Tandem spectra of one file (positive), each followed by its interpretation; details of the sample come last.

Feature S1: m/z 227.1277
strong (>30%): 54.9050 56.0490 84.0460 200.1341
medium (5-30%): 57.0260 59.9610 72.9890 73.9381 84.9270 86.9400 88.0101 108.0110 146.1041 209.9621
Composition C12H19O4+; not identified further. A better scan would help confirm this. Much of the strong signal is not assigned to this ion. It comes off at 4.9 min.

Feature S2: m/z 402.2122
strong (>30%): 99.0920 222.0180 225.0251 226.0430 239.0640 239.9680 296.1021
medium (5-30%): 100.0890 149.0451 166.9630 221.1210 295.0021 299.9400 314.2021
Likely siloxane background ion. A better scan would help confirm this. It comes off at 4.9 min.

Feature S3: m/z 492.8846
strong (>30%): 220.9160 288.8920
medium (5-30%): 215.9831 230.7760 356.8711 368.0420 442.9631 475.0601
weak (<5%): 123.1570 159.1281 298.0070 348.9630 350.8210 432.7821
Likely inorganic or metal-containing ion. It comes off at 4.9 min.

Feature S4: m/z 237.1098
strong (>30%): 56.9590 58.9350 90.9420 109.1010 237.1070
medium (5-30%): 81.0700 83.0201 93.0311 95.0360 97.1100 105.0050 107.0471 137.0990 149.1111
Not annotated. It comes off at 4.9 min.

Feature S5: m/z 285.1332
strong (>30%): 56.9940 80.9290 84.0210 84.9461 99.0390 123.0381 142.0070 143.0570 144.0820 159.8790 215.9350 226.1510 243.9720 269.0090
Best ion formula, uncertain: C14H21O6+. Another ion of the same compound would help confirm this. Much of the strong signal is not assigned to this ion. It comes off at 4.9 min.

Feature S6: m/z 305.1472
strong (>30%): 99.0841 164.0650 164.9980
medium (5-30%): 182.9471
Composition C14H22N2NaO4+; not identified further. A better scan would help confirm this. Much of the strong signal is not assigned to this ion. It comes off at 4.9 min.

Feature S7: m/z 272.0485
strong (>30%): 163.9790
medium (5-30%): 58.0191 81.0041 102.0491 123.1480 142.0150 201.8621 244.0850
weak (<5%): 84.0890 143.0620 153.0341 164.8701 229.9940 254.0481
Tentative formulas, best first: C13H10N3O2S+, score 0.11. It comes off at 4.9 min.

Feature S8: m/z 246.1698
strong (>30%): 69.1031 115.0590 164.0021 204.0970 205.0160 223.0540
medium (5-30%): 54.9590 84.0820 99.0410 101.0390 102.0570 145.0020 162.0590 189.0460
Best ion formula, uncertain: C12H24NO4+. Much of the strong signal is not assigned to this ion. It comes off at 4.9 min.

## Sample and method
Sample origin: Homo sapiens
MS platform: Orbitrap Eclipse
Preparation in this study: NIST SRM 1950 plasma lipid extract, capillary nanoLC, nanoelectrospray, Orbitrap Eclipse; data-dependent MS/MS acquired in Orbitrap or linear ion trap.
Method: MS/MS in quadrupole linear ion trap
Material: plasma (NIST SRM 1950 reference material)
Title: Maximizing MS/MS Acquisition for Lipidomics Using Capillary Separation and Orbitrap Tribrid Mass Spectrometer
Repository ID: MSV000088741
